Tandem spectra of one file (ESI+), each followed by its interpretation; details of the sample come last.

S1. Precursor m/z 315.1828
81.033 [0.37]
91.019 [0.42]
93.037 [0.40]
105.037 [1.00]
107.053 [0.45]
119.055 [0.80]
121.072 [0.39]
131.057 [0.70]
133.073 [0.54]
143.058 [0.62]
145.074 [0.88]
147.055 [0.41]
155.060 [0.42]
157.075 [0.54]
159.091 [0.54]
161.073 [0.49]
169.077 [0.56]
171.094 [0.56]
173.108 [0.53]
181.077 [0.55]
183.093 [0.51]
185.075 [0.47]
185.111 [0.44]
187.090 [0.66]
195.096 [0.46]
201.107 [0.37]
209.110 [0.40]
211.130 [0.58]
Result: Low-mass fragments fit 173.108 C11H13N2+. Retention 125 s.

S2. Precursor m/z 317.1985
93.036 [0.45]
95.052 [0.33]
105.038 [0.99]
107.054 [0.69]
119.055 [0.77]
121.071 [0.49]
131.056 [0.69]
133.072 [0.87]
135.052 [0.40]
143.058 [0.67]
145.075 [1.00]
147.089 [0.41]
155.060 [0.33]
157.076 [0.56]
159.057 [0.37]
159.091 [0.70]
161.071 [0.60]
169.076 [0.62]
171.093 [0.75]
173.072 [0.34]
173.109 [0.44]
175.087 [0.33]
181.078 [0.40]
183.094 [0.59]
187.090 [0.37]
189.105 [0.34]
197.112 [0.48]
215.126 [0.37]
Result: Low-mass fragments fit 169.076 C11H9N2+, 157.076 C10H9N2+. Retention 123 s.

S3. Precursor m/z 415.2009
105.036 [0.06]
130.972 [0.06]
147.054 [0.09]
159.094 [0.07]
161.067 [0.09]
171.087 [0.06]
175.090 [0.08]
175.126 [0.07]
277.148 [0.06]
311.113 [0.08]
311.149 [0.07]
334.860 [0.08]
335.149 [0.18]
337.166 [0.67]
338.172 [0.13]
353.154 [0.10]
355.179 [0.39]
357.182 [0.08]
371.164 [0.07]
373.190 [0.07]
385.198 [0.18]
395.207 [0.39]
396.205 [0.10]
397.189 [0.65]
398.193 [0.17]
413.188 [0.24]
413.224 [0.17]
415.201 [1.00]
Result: Losses from the precursor: H2O to 397.189, C2H4O2 to 355.179. Low-mass fragments fit 171.087 C6H11N4O2+. Retention 108 s.

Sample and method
Organism: Sarcophyton glaucum
Instrument: maXis
Run details: strain: S. glaucum clade F; material: soft coral crude extract; latitude and longitude as deposited: 7.18 N, 134.36 E; method: C18 reverse phase, ESI positive, maXis; setting: Wonder Channel; extract: dichloromethane-methanol (1:1)
Title: Sarcophyton coral samples from Palau
Keywords: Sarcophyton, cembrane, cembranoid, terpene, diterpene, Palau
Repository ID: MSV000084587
